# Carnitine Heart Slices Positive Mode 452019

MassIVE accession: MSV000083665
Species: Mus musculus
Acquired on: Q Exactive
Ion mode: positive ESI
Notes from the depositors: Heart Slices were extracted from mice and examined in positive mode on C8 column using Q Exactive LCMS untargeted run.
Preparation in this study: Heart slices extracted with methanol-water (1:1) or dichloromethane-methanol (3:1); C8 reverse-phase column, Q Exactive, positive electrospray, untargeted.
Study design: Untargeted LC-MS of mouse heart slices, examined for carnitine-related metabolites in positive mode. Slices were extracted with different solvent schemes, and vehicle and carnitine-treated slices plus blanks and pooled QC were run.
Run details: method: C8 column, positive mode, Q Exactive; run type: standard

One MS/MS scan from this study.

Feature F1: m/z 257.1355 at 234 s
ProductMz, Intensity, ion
239.157, 100, 
257.135, 89, C11H22NaO5+ (precursor)
89.060, 32, C4H9O2+ loss of C7H13NaO3
57.071, 28, C4H9+
133.086, 24, C6H13O3+ loss of C5H9NaO2
81.070, 18, C6H9+ loss of C5H13NaO5
95.086, 16, C7H11+ loss of C4H11NaO5
69.071, 15, C5H9+ loss of C6H13NaO5
240.157, 15, 
58.066, 14, 
136.087, 13, 
110.072, 13, 
216.124, 11, 
83.086, 11, C6H11+ loss of C5H11NaO5
134.071, 11, 
175.097, 11, C8H15O4+ loss of C3H7NaO
88.076, 11, 
95.061, 10, 
173.082, 10, C8H13O4+ loss of C3H9NaO
214.108, 7, 
126.066, 6, 
109.101, 6, C8H13+ loss of C3H9NaO5
97.102, 6, C7H13+ loss of C4H9NaO5
174.078, 6, 
148.086, 6, 
107.086, 5, C8H11+ loss of C3H11NaO5
135.066, 5, C5H11O4+ loss of C6H11NaO
67.055, 5, C5H7+ loss of C6H15NaO5
130.159, 5, 
55.055, 5, C4H7+
255.137, 5, 
71.086, 5, C5H11+ loss of C6H11NaO5
70.066, 5, 
177.113, 5, C8H17O4+ loss of C3H5NaO
109.076, 5, 
121.029, 5, 
Result: Ion formula C11H22NaO5+; adduct and structure open. This ion alone may not settle the call. (p = 0.96)
